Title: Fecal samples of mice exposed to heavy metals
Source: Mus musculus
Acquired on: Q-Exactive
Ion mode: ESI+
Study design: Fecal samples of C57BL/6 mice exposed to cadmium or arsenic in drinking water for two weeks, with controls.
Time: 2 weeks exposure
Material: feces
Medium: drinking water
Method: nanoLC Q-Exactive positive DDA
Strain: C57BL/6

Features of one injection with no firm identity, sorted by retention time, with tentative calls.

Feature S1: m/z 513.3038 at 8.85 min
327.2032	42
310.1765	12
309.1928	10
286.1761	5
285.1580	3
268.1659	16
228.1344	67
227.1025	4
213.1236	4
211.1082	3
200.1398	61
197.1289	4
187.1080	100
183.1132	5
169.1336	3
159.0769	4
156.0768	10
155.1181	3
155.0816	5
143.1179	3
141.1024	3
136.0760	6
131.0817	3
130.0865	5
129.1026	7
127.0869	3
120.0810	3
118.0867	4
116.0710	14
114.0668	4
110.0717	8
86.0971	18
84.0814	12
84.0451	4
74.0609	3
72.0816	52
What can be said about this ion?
Best ion formula, uncertain: C23H41N6O7+.
Assigned peaks: 72.0816 C4H10N+; 84.0451 C4H6NO+; 84.0814 C5H10N+; 86.0971 C5H12N+; 110.0717 C5H8N3+; 114.0668 C4H8N3O+; 116.0710 C5H10NO2+; 129.1026 C6H13N2O+; 130.0865 C6H12NO2+; 136.0760 C8H10NO+; 155.0816 C7H11N2O2+; 156.0768 C6H10N3O2+; 183.1132 C9H15N2O2+; 187.1080 C8H15N2O3+; 200.1398 C9H18N3O2+; 213.1236 C10H17N2O3+; 228.1344 C10H18N3O3+; 268.1659 C13H22N3O3+; 310.1765 C15H24N3O4+; 327.2032 C15H27N4O4+ loss of C8H14N2O3
Chance of each structure for C23H40N6O7 [M+H]+: 11% CC(NC(=O)C1CCCN1C(=O)C(NC(=O)C(NC(=O)C(N)CCC(N)=O)C(C)C)C(C)C)C(=O)O (in silico); 89% none of these

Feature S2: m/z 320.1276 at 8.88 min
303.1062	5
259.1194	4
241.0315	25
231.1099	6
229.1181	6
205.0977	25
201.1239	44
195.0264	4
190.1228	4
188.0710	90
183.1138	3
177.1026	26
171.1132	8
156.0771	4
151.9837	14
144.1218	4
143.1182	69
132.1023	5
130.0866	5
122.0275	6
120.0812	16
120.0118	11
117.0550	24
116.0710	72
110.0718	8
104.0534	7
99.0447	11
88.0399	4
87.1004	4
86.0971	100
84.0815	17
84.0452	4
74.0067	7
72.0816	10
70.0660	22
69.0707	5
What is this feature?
Tentative formulas, best first: C12H22N3O5S+, score 0.23. Fragments with one fitting formula: 120.0812 C8H10N+, 117.0550 C5H9O3+, 116.0710 C5H10NO2+, 99.0447 C5H7O2+, 86.0971 C5H12N+, 84.0815 C5H10N+, 72.0816 C4H10N+, 70.0660 C4H8N+, 69.0707 C5H9+. Commonly read as 120.0812 (phenylalanine immonium), 86.0971 (leucine or isoleucine immonium), 84.0815 (lysine or pipecolate immonium), though other structures fit.

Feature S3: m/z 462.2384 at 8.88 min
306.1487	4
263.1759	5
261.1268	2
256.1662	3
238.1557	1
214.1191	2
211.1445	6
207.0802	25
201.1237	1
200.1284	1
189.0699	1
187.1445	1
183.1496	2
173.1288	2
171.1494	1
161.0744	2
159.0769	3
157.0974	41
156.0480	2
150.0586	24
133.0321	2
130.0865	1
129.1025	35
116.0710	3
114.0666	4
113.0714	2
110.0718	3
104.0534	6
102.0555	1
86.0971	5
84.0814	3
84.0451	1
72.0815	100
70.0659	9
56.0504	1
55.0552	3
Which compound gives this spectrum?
Fragments with one fitting formula: 86.0971 C5H12N+, 72.0815 C4H10N+, 70.0659 C4H8N+.

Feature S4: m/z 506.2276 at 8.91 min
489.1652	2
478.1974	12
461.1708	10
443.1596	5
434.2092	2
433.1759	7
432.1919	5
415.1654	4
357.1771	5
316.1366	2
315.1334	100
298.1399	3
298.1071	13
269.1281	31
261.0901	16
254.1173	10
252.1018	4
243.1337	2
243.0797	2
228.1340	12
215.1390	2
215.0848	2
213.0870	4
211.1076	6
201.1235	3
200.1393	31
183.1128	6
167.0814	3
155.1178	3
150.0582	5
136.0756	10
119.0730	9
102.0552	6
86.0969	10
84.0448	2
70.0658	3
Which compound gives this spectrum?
Losses from the precursor: C2H4 to 478.1974. Fragments with one fitting formula: 102.0552 C4H8NO2+, 86.0969 C5H12N+.

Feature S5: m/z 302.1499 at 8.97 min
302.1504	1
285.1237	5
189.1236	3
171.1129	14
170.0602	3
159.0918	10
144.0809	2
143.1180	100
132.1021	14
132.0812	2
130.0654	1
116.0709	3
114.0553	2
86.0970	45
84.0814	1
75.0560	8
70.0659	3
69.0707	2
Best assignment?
Best ion formula, uncertain: C16H20N3O3+.
Assigned peaks: 75.0560 C2H7N2O+; 86.0970 C5H12N+; 132.1021 C6H14NO2+ loss of C10H6N2O; 143.1180 C7H15N2O+ loss of C9H5NO2; 159.0918 C10H11N2+ loss of C6H9NO3; 171.1129 C8H15N2O2+ loss of C8H5NO; 285.1237 C16H17N2O3+ loss of NH3; 302.1504 C16H20N3O3+ (precursor)

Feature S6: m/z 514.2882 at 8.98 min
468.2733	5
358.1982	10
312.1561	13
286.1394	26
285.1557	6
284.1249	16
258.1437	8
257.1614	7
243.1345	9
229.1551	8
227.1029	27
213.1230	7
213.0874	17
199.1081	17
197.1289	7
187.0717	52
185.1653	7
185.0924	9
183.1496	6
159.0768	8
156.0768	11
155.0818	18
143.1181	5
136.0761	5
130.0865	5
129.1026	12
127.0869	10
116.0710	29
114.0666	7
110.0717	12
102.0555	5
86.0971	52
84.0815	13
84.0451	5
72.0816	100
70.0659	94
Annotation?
Best ion formula, uncertain: C23H40N5O8+. Another ion of the same compound would help confirm this.
Assigned peaks: 70.0659 C4H8N+; 72.0816 C4H10N+; 84.0451 C4H6NO+; 84.0815 C5H10N+; 86.0971 C5H12N+; 102.0555 C4H8NO2+; 110.0717 C5H8N3+; 114.0666 C4H8N3O+; 116.0710 C5H10NO2+; 127.0869 C6H11N2O+; 129.1026 C6H13N2O+; 130.0865 C6H12NO2+; 136.0761 C8H10NO+; 143.1181 C7H15N2O+; 155.0818 C7H11N2O2+; 156.0768 C6H10N3O2+; 159.0768 C6H11N2O3+; 183.1496 C10H19N2O+; 185.0924 C8H13N2O3+; 185.1653 C10H21N2O+; 187.0717 C7H11N2O4+; 197.1289 C10H17N2O2+; 199.1081 C9H15N2O3+; 213.0874 C9H13N2O4+; 227.1029 C10H15N2O4+; 229.1551 C11H21N2O3+; 243.1345 C11H19N2O4+; 257.1614 C11H21N4O3+; 284.1249 C12H18N3O5+; 286.1394 C12H20N3O5+; 312.1561 C14H22N3O5+; 358.1982 C16H28N3O6+ loss of C7H12N2O2

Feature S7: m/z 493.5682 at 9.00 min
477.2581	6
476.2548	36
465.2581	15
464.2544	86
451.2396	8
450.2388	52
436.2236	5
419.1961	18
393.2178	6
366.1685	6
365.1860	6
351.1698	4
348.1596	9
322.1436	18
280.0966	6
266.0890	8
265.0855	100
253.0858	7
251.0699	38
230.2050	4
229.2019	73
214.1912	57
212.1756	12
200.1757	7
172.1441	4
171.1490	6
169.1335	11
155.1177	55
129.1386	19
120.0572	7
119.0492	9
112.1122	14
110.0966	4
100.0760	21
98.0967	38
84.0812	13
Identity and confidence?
Fragments with one fitting formula: 129.1386 C7H17N2+, 112.1122 C7H14N+, 98.0967 C6H12N+, 84.0812 C5H10N+.

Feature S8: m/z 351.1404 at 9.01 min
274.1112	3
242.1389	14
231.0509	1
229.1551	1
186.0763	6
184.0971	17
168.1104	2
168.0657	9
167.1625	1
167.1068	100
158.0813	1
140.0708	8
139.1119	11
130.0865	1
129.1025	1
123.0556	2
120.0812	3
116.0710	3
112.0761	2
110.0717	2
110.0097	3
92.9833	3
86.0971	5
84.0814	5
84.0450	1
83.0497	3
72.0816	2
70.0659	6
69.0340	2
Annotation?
Tentative formulas, best first: C13H23N2O9+, score 0.72. If right, neutral C13H22N2O9, [M+H]+. If C13H23N2O9+: peaks explained: 242.1389 C12H20NO4+, 186.0763 C8H12NO4+, 184.0971 C9H14NO3+, 168.0657 C8H10NO3+, 167.1068 C10H15O2+, 140.0708 C7H10NO2+, 139.1119 C9H15O+, 86.0971 C5H12N+, 84.0814 C5H10N+, 70.0659 C4H8N+.

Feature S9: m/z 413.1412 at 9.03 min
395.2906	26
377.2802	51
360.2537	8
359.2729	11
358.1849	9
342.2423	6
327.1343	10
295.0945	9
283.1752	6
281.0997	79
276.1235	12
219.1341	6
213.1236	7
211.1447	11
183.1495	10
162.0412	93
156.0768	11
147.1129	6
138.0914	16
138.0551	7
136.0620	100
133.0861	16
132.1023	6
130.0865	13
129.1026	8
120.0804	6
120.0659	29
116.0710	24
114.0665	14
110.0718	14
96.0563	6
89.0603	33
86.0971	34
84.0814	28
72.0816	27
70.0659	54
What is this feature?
Tentatively N6-Threonylcarbamoyladenosine, CC(O)C(NC(=O)Nc1ncnc2c1ncn2C1OC(CO)C(O)C1O)C(=O)O (C15H20N6O8, [M+H]+). Class: Purine nucleosides.
Assigned peaks: 70.0659 C4H8N+; 72.0816 C4H10N+; 84.0814 C5H10N+; 86.0971 C5H12N+; 89.0603 C4H9O2+; 96.0563 C4H6N3+; 110.0718 C5H8N3+; 114.0665 C4H8N3O+; 116.0710 C5H10NO2+; 120.0659 C4H10NO3+; 120.0804 C8H10N+; 129.1026 C6H13N2O+; 130.0865 C6H12NO2+; 132.1023 C6H14NO2+; 133.0861 C6H13O3+; 138.0551 C7H8NO2+; 138.0914 C8H12NO+; 147.1129 C6H15N2O2+; 156.0768 C6H10N3O2+; 211.1447 C11H19N2O2+; 213.1236 C10H17N2O3+; 276.1235 C13H16N4O3+•
Chance of each structure for C15H20N6O8 [M+H]+: 69% N6-Threonylcarbamoyladenosine, CC(O)C(NC(=O)Nc1ncnc2c1ncn2C1OC(CO)C(O)C1O)C(=O)O; 3% CC(O)C(NC(=O)Nc1ncnc2nc[nH]c12)C(=O)OC1OC(CO)C(O)C1O; 28% none of these

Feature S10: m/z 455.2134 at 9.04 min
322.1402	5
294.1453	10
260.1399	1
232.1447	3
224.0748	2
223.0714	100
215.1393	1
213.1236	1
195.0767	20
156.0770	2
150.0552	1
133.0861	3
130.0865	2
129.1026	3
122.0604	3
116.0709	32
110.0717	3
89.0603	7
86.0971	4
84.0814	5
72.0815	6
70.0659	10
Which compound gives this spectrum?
Best ion formula, uncertain: C20H31N4O8+. This spectrum alone may not be enough to confirm it.
Assigned peaks: 70.0659 C4H8N+; 72.0815 C4H10N+; 84.0814 C5H10N+; 89.0603 C4H9O2+; 116.0709 C5H10NO2+; 195.0767 C9H11N2O3+; 223.0714 C10H11N2O4+; 294.1453 C14H20N3O4+ loss of C6H11NO4; 322.1402 C15H20N3O5+ loss of C5H11NO3

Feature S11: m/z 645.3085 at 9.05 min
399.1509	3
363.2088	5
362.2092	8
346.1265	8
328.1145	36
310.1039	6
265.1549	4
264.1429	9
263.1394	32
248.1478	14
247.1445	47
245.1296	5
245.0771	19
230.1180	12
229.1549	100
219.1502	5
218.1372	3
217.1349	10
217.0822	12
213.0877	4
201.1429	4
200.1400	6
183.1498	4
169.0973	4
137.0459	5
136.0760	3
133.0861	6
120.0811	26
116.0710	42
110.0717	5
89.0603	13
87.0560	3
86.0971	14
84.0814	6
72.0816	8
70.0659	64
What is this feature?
Fragments with one fitting formula: 120.0811 C8H10N+, 116.0710 C5H10NO2+, 89.0603 C4H9O2+, 86.0971 C5H12N+, 84.0814 C5H10N+, 72.0816 C4H10N+, 70.0659 C4H8N+. Commonly read as 120.0811 (phenylalanine immonium), 70.0659 (proline immonium), though other structures fit.

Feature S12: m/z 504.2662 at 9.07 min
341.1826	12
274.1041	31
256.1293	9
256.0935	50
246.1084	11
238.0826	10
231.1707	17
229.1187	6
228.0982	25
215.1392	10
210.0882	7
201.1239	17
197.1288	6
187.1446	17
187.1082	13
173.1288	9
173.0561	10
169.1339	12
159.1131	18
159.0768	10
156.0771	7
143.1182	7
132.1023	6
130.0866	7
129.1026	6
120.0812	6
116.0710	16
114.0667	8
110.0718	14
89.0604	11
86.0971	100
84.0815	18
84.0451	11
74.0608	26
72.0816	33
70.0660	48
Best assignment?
C21H38N5O9+; most likely C21H37N5O9 as [M+H]+. No structure assigned. A better scan would help confirm this.
Assigned peaks: 70.0660 C4H8N+; 72.0816 C4H10N+; 74.0608 C3H8NO+; 84.0451 C4H6NO+; 84.0815 C5H10N+; 86.0971 C5H12N+; 89.0604 C4H9O2+; 110.0718 C5H8N3+; 114.0667 C4H8N3O+; 116.0710 C5H10NO2+; 120.0812 C8H10N+; 129.1026 C6H13N2O+; 130.0866 C6H12NO2+; 132.1023 C6H14NO2+; 143.1182 C7H15N2O+; 156.0771 C6H10N3O2+; 159.0768 C6H11N2O3+; 159.1131 C7H15N2O2+; 169.1339 C9H17N2O+; 173.0561 C6H9N2O4+; 173.1288 C8H17N2O2+; 187.1082 C8H15N2O3+; 187.1446 C9H19N2O2+; 197.1288 C10H17N2O2+; 201.1239 C9H17N2O3+; 210.0882 C9H12N3O3+; 215.1392 C10H19N2O3+; 228.0982 C9H14N3O4+; 229.1187 C10H17N2O4+; 231.1707 C11H23N2O3+; 238.0826 C10H12N3O4+; 246.1084 C9H16N3O5+; 256.0935 C10H14N3O5+; 256.1293 C11H18N3O4+; 274.1041 C10H16N3O6+

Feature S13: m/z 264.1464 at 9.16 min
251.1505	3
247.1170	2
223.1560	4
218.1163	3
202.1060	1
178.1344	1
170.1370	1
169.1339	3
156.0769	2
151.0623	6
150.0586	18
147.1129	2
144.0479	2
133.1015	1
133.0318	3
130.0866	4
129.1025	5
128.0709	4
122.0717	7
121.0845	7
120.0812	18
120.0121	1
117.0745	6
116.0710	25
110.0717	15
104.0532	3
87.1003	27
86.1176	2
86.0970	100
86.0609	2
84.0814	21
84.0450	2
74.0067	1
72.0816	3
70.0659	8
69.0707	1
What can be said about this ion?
Tentatively Leu-met, CSCCC(NC(=O)C(N)CC(C)C)C(=O)O or a related isomer (C11H22N2O3S, [M+H]+). The selected precursor is its M+1 isotope peak.

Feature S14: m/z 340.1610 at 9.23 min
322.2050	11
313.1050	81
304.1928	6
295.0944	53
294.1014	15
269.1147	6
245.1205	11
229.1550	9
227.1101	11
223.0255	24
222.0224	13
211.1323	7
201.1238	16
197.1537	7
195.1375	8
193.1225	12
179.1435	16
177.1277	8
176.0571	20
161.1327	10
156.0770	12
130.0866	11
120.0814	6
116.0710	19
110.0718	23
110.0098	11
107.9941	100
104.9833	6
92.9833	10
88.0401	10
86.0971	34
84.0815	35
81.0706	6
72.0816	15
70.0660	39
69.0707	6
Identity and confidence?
Fragments with one fitting formula: 156.0770 C6H10N3O2+, 120.0814 C8H10N+, 116.0710 C5H10NO2+, 88.0401 C3H6NO2+, 86.0971 C5H12N+, 84.0815 C5H10N+, 81.0706 C6H9+, 72.0816 C4H10N+, 70.0660 C4H8N+, 69.0707 C5H9+. Commonly read as 86.0971 (leucine or isoleucine immonium), 84.0815 (lysine or pipecolate immonium), 70.0660 (proline immonium), though other structures fit.

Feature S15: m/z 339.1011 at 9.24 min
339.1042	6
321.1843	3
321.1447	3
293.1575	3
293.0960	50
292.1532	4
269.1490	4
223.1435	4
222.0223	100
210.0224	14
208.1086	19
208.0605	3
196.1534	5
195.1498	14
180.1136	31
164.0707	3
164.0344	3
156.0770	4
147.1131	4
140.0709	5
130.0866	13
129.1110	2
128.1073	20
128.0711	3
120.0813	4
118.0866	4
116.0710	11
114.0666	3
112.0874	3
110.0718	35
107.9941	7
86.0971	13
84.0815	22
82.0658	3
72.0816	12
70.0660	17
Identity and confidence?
Losses from the precursor: CH2O2 to 293.0960. Fragments with one fitting formula: 116.0710 C5H10NO2+, 86.0971 C5H12N+, 84.0815 C5H10N+, 72.0816 C4H10N+, 70.0660 C4H8N+. Commonly read as 84.0815 (lysine or pipecolate immonium), 70.0660 (proline immonium), though other structures fit.

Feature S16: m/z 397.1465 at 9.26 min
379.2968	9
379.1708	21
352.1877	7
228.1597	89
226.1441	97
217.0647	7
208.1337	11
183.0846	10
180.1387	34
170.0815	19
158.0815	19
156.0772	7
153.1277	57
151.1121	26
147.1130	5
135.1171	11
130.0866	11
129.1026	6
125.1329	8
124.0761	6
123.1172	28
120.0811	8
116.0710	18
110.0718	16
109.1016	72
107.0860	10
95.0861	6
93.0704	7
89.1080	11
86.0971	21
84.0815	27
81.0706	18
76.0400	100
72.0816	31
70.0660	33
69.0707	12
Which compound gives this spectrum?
C15H21N6O7+; most likely C15H20N6O7 as [M+H]+. No structure assigned. A better scan would help confirm this.
Assigned peaks: 69.0707 C5H9+; 70.0660 C4H8N+; 72.0816 C4H10N+; 76.0400 C2H6NO2+; 81.0706 C6H9+; 84.0815 C5H10N+; 86.0971 C5H12N+; 89.1080 C4H13N2+; 93.0704 C7H9+; 95.0861 C7H11+; 107.0860 C8H11+; 109.1016 C8H13+; 110.0718 C5H8N3+; 116.0710 C5H10NO2+; 120.0811 C8H10N+; 123.1172 C9H15+; 124.0761 C7H10NO+; 125.1329 C9H17+; 129.1026 C6H13N2O+; 130.0866 C6H12NO2+; 135.1171 C10H15+; 147.1130 C6H15N2O2+; 151.1121 C10H15O+; 153.1277 C10H17O+; 156.0772 C6H10N3O2+; 158.0815 C7H12NO3+; 170.0815 C8H12NO3+; 180.1387 C11H18NO+; 208.1337 C12H18NO2+ loss of C3H3N5O5; 226.1441 C12H20NO3+ loss of C3HN5O4
Chance of each structure for C15H20N6O7 [M+H]+: 16% CC(O)C(NC(=O)Nc1ncnc2c1ncn2C1CC(O)C(CO)O1)C(=O)O (in silico); 84% none of these
